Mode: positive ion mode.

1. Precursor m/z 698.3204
mz:180.102 ab:9 [C10H14NO2+]
mz:283.145 ab:18
mz:284.153 ab:8 [C11H26NO5S+]
mz:301.155 ab:14
mz:325.156 ab:12
mz:408.161 ab:9
mz:450.170 ab:100 [C21H28N3O6S+]
mz:573.238 ab:23 [C28H37N4O7S+]
mz:574.244 ab:8
mz:698.322 ab:65 [precursor]
What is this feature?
Best ion formula, uncertain: C35H48N5O8S+. Estimated probability 0.74. Eluted at 2.8 min.
Structure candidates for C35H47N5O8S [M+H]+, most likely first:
- 0.15 C=CC1=C(C)C(Cc2[nH]c(Cc3[nH]c(CC4NC(=O)C(CC)=C4C)c(C)c3CCC(=O)O)c(CCC(=O)NCCS(=O)(=O)O)c2C)NC1=O (in silico)
- 0.85 other

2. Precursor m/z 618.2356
mz:148.004 ab:100
mz:337.252 ab:5 [C24H33O+]
mz:359.236 ab:8
mz:377.245 ab:5
mz:395.256 ab:44
mz:413.265 ab:5
mz:484.250 ab:42 [C25H40O7S+•]
mz:502.260 ab:43 [C25H42O8S+•]
mz:520.271 ab:71 [C26H43NNaO6S+ (H2O4S lost)]
mz:538.282 ab:15 [C26H45NNaO7S+ (SO3 lost)]
Identity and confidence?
Tentatively 3-Sulfocholyltaurine, CC(CCC(=O)NCCS(=O)(=O)O)C1CCC2C3C(O)CC4CC(OS(=O)(=O)O)CCC4(C)C3CC(O)C12C or a related isomer (C26H45NO10S2, [M+Na]+). Likely class: Steroids and steroid derivatives. Estimated probability 0.52. Eluted at 2.8 min.
Structure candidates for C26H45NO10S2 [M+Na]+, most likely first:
- 0.14 3-Sulfocholyltaurine, CC(CCC(=O)NCCS(=O)(=O)O)C1CCC2C3C(O)CC4CC(OS(=O)(=O)O)CCC4(C)C3CC(O)C12C
- 0.09 CC(CCC(=O)NCCS(=O)(=O)O)C1CCC2C3C(OS(=O)(=O)O)CC4CC(O)CCC4(C)C3CC(O)C12C
- 0.07 CC(CCC(=O)NCCS(=O)(=O)O)C1CCC2C3C(OS(=O)(=O)O)C(O)C4CC(O)CCC4(C)C3CCC12C
- 0.70 other

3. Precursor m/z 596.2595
mz:126.022 ab:46 [C2H8NO3S+]
mz:209.132 ab:24 [C16H17+]
mz:227.143 ab:23 [C16H19O+]
mz:319.243 ab:28 [C24H31+]
mz:337.253 ab:60 [C24H33O+]
mz:344.171 ab:20
mz:345.175 ab:52 [C13H29O10+]
mz:346.179 ab:58
mz:347.182 ab:36
mz:462.268 ab:100
Identity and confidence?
Best ion formula, uncertain: C26H46NO10S2+. Estimated probability 0.52. Eluted at 2.9 min.
Structure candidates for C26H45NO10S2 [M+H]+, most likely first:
- 0.35 3-Sulfocholyltaurine, CC(CCC(=O)NCCS(=O)(=O)O)C1CCC2C3C(O)CC4CC(OS(=O)(=O)O)CCC4(C)C3CC(O)C12C
- 0.65 other

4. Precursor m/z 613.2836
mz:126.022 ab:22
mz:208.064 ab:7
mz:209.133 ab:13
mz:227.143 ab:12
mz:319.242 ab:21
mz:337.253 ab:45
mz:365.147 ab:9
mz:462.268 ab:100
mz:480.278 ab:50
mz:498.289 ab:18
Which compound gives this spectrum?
The ion is C26H49N2O10S2+. Eluted at 2.9 min.

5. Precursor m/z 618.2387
mz:148.004 ab:100
mz:359.236 ab:5
mz:377.247 ab:6
mz:395.256 ab:32
mz:413.267 ab:5 [C24H38NaO4+]
mz:484.250 ab:39 [C25H40O7S+•]
mz:493.254 ab:4
mz:502.260 ab:26 [C25H42O8S+•]
mz:520.271 ab:65 [C26H43NNaO6S+ (H2O4S lost)]
mz:538.284 ab:11
Identity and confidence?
Tentatively 3-Sulfocholyltaurine, CC(CCC(=O)NCCS(=O)(=O)O)C1CCC2C3C(O)CC4CC(OS(=O)(=O)O)CCC4(C)C3CC(O)C12C or a related isomer (C26H45NO10S2, [M+Na]+). Likely class: Steroids and steroid derivatives. Estimated probability 0.52. Eluted at 2.9 min.
Structure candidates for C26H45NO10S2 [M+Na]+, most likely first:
- 0.14 3-Sulfocholyltaurine, CC(CCC(=O)NCCS(=O)(=O)O)C1CCC2C3C(O)CC4CC(OS(=O)(=O)O)CCC4(C)C3CC(O)C12C
- 0.09 CC(CCC(=O)NCCS(=O)(=O)O)C1CCC2C3C(OS(=O)(=O)O)CC4CC(O)CCC4(C)C3CC(O)C12C
- 0.07 CC(CCC(=O)NCCS(=O)(=O)O)C1CCC2C3C(OS(=O)(=O)O)C(O)C4CC(O)CCC4(C)C3CCC12C
- 0.70 other

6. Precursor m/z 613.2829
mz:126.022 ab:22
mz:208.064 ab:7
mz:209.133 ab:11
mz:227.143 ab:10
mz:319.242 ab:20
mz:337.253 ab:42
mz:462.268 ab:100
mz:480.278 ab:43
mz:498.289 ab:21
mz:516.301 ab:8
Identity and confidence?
The ion is C26H49N2O10S2+. Eluted at 3.0 min.

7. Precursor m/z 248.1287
mz:105.070 ab:36 [C8H9+]
mz:116.071 ab:100 [C5H10NO2+]
mz:202.123 ab:12 [C13H16NO+ (CH2O2 lost)]
mz:248.128 ab:25 [precursor]
Identity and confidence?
Tentatively 1-(3-phenylpropanoyl)pyrrolidine-2-carboxylic acid, O=C(O)C1CCCN1C(=O)CCc1ccccc1 (C14H17NO3, [M+H]+). Likely class: Carboxylic acids and derivatives. Estimated probability 0.59. Eluted at 3.0 min.
Structure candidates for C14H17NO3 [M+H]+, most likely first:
- 0.59 1-(3-phenylpropanoyl)pyrrolidine-2-carboxylic acid, O=C(O)C1CCCN1C(=O)CCc1ccccc1
- 0.41 other

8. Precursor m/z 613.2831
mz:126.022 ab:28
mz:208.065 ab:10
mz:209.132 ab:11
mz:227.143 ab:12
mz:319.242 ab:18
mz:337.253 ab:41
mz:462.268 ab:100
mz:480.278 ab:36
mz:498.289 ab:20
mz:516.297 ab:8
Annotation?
The ion is C26H49N2O10S2+. Eluted at 3.1 min.

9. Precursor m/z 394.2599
mz:107.049 ab:3
mz:135.081 ab:46 [C9H11O+]
mz:209.117 ab:100 [C12H17O3+]
mz:211.112 ab:9 [C15H15O+]
mz:267.175 ab:37 [C19H23O+]
mz:285.185 ab:11 [C19H25O2+]
mz:313.180 ab:6 [C20H25O3+ (C2H11NO2 lost)]
mz:331.191 ab:26 [C20H27O4+ (C2H9NO lost)]
mz:341.248 ab:5
mz:376.250 ab:4
Annotation?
The ion is C22H36NO5+. This scan alone may not settle the call. Estimated probability 0.92. Eluted at 3.2 min.

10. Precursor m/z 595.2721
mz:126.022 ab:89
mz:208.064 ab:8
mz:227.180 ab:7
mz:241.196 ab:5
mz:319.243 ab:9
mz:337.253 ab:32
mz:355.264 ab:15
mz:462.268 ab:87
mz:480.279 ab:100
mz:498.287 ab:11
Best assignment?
C26H47N2O9S2+; most likely C26H43NO9S2 as [M+NH4]+. No structure assigned. Eluted at 3.2 min.

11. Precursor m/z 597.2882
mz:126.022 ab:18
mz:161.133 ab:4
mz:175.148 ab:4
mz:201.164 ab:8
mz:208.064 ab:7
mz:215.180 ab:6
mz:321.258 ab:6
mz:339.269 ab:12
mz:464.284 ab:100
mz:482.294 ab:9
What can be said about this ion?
The ion is C26H49N2O9S2+. Eluted at 3.3 min.

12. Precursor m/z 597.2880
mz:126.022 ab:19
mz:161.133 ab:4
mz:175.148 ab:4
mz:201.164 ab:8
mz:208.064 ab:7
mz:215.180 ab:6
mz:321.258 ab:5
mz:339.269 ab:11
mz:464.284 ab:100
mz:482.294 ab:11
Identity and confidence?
The ion is C26H49N2O9S2+. Eluted at 3.4 min.

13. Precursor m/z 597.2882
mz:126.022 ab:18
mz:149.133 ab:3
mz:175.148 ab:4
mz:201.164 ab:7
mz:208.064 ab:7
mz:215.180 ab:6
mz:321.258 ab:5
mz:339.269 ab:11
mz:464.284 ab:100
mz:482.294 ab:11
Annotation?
The ion is C26H49N2O9S2+. Eluted at 3.5 min.

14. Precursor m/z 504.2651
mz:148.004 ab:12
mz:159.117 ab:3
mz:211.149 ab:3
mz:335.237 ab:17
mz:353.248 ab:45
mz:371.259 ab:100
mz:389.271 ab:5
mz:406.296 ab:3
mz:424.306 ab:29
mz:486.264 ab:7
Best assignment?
Best ion formula, uncertain: C24H42NO8S+. Eluted at 3.5 min.

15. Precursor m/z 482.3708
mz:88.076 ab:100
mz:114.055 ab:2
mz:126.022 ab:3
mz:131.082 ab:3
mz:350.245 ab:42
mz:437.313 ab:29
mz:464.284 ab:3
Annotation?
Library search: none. Candidate ion formulas, none certain: C24H52NO8+ (score 0.11, explains 75%). Losses from the precursor: C2H7N to 437.313. Low-mass fragments fit 88.076 C4H10NO+. Eluted at 3.5 min.

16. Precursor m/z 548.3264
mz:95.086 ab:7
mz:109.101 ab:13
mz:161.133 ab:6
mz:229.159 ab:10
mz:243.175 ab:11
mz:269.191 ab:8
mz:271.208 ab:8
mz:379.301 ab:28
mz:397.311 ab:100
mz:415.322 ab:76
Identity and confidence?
C27H50NO8S+; most likely C27H46O8S as [M+NH4]+. No structure assigned. Eluted at 3.6 min.

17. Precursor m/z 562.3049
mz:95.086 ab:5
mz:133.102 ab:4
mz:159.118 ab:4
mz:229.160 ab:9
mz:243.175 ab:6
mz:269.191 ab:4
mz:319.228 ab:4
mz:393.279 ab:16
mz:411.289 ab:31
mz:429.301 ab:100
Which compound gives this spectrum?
C27H48NO9S+; most likely C27H44O9S as [M+NH4]+. No structure assigned. Eluted at 3.6 min.

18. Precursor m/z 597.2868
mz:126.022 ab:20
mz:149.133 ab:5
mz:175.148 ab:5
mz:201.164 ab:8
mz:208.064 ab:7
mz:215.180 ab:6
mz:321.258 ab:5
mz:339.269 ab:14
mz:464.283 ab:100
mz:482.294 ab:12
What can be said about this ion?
The ion is C26H49N2O9S2+. Eluted at 3.6 min.

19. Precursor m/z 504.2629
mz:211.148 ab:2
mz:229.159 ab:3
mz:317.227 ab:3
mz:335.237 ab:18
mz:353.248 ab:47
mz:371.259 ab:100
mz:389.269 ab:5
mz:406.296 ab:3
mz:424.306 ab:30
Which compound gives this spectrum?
Best ion formula, uncertain: C24H42NO8S+. Eluted at 3.6 min.

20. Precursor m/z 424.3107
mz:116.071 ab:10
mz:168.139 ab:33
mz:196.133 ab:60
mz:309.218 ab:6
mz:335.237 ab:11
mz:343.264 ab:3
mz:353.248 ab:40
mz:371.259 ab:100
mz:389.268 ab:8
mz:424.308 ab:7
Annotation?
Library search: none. Formula: undetermined. Low-mass fragments fit 168.139 C10H18NO+, 116.071 C5H10NO2+. Eluted at 3.6 min.

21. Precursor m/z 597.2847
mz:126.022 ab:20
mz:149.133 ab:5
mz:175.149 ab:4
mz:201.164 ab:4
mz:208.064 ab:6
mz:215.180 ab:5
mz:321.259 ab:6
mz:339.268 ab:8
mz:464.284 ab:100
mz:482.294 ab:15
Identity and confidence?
The ion is C26H49N2O9S2+. Eluted at 3.6 min.

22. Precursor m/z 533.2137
mz:142.939 ab:100 [C2H4ClOS2+]
mz:413.267 ab:12
mz:533.216 ab:26 [precursor]
Annotation?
Best ion formula, uncertain: C26H42ClO5S2+. This scan alone may not settle the call. Estimated probability 0.66. Eluted at 3.7 min.

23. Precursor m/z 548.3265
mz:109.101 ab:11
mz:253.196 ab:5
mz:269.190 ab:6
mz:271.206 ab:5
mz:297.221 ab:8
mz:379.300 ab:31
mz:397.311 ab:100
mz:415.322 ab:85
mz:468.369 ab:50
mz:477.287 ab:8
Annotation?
The ion is C27H50NO8S+. Eluted at 3.7 min.

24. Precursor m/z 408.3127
mz:107.086 ab:7 [C8H11+]
mz:119.086 ab:7 [C9H11+]
mz:126.022 ab:7
mz:159.117 ab:11 [C12H15+]
mz:213.165 ab:10 [C16H21+]
mz:247.170 ab:10 [C16H23O2+]
mz:319.243 ab:6 [C24H31+ (H11NO4 lost)]
mz:337.253 ab:8 [C24H33O+ (H9NO3 lost)]
mz:355.264 ab:100 [C24H35O2+ (2 H2O + NH3 lost)]
mz:373.274 ab:70 [C24H37O3+ (H2O + NH3 lost)]
Best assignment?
Tentatively 7alpha-hydroxy-3-oxo-5beta-cholan-24-oate, CC(CCC(=O)O)C1CCC2C3C(O)CC4CC(=O)CCC4(C)C3CCC12C or a related isomer (C24H38O4, [M+NH4]+). Likely class: Steroids and steroid derivatives. Estimated probability 0.67. Eluted at 3.8 min.
Structure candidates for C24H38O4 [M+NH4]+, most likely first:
- 0.30 Apocholic acid, CC(CCC(=O)O)C1CCC2=C3CCC4CC(O)CCC4(C)C3CC(O)C21C
- 0.12 7alpha-hydroxy-3-oxo-5beta-cholan-24-oate, CC(CCC(=O)O)C1CCC2C3C(O)CC4CC(=O)CCC4(C)C3CCC12C
- 0.58 other

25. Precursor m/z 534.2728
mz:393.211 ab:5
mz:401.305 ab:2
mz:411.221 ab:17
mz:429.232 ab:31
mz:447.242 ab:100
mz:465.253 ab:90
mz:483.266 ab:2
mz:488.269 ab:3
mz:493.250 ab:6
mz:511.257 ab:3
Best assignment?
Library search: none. Candidate ion formulas, none certain: C32H37N3NaO3+ (score 0.10, explains 85%). Eluted at 3.8 min.

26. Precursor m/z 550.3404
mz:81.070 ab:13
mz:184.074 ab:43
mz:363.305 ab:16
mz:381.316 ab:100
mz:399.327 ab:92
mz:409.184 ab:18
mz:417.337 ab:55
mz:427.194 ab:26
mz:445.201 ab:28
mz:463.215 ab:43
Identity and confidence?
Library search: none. Formula: undetermined. Low-mass fragments fit 81.070 C6H9+. Eluted at 3.8 min.

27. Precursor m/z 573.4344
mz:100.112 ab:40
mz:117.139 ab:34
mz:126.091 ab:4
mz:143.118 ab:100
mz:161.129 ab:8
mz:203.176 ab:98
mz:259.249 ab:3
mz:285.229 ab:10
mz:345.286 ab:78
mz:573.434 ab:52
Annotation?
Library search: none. Candidate ion formulas, none certain: C28H57N6O6+ (score 0.11, explains 98%). Low-mass fragments fit 161.129 C7H17N2O2+, 143.118 C7H15N2O+, 117.139 C6H17N2+, 100.112 C6H14N+. Eluted at 3.9 min.

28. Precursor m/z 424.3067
mz:235.148 ab:13
mz:245.154 ab:11
mz:253.159 ab:16
mz:271.170 ab:22
mz:311.201 ab:7 [C21H27O2+]
mz:317.227 ab:22
mz:335.237 ab:48 [C24H31O+ (H11NO4 lost)]
mz:353.248 ab:100 [C24H33O2+ (H9NO3 lost)]
mz:371.258 ab:51 [C24H35O3+ (2 H2O + NH3 lost)]
mz:389.269 ab:23 [C24H37O4+ (H2O + NH3 lost)]
What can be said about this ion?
Tentatively 7-Ketodeoxycholic acid, CC(CCC(=O)O)C1CCC2C3C(=O)CC4CC(O)CCC4(C)C3CC(O)C12C (C24H38O5, [M+NH4]+). Likely class: Steroids and steroid derivatives. Estimated probability 0.66. Eluted at 4.0 min.
Structure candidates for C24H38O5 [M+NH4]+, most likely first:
- 0.66 7-Ketodeoxycholic acid, CC(CCC(=O)O)C1CCC2C3C(=O)CC4CC(O)CCC4(C)C3CC(O)C12C
- 0.34 other

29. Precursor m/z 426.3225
mz:101.060 ab:9 [C5H9O2+ from *C(C)CCC(=O)O]
mz:105.070 ab:6 [C8H9+]
mz:145.102 ab:6 [C11H13+]
mz:147.117 ab:6 [C11H15+]
mz:159.117 ab:12 [C12H15+]
mz:319.242 ab:5
mz:337.254 ab:10 [C24H33O+ (H11NO4 lost)]
mz:355.264 ab:100 [C24H35O2+ (H9NO3 lost)]
mz:373.274 ab:45 [C24H37O3+ (2 H2O + NH3 lost)]
mz:391.281 ab:7
Which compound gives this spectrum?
[M+NH4]+ of C24H40O5, probably Muricholic acid, CC(CCC(=O)O)C1CCC2C3C(O)C(O)C4CC(O)CCC4(C)C3CCC12C. Likely class: Steroids and steroid derivatives. Estimated probability 0.72. Eluted at 4.0 min.
Structure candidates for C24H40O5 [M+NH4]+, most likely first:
- 0.72 Muricholic acid, CC(CCC(=O)O)C1CCC2C3C(O)C(O)C4CC(O)CCC4(C)C3CCC12C
- 0.05 CC(CCC(=O)O)C1CCC2C3C(O)CC4CC(O)CCC4(C)C3C(O)CC12C
- 0.23 other

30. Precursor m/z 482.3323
mz:75.027 ab:100 [C3H7S+]
mz:92.053 ab:18 [C3H10NS+]
mz:161.133 ab:7 [C12H17+]
mz:319.242 ab:9 [C24H31+]
mz:337.253 ab:14 [C24H33O+]
mz:411.289 ab:15
mz:428.299 ab:23 [C27H42NOS+ (3 H2O lost)]
mz:429.302 ab:8
mz:434.323 ab:9
mz:446.309 ab:26 [C27H44NO2S+ (2 H2O lost)]
Best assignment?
Tentatively CSCCNC(=O)CCC(C)C1CCC2C3C(O)C(O)C4CC(O)CCC4(C)C3CCC12C (C27H47NO4S, [M+H]+). Likely class: Steroids and steroid derivatives. Estimated probability 0.56. Eluted at 4.0 min.
Structure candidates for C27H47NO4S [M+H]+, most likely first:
- 0.56 CSCCNC(=O)CCC(C)C1CCC2C3C(O)C(O)C4CC(O)CCC4(C)C3CCC12C
- 0.17 CSCCNC(=O)CCC(C)C1CCC2C3C(O)CC4CC(O)CCC4(C)C3CC(O)C12C
- 0.27 other

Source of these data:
Organism: Mus musculus
Mass spectrometer: Q Exactive
Study design: Fecal metabolomics of mice in four groups combining bile salt hydrolase status (BSH+ or BSH-) with air or intermittent hypoxia exposure. The study asks how hypoxia and bile salt hydrolase activity change the fecal bile acid and metabolite profile.
Run details: material: feces
Dataset: IHCair BSH mouse fecal QE
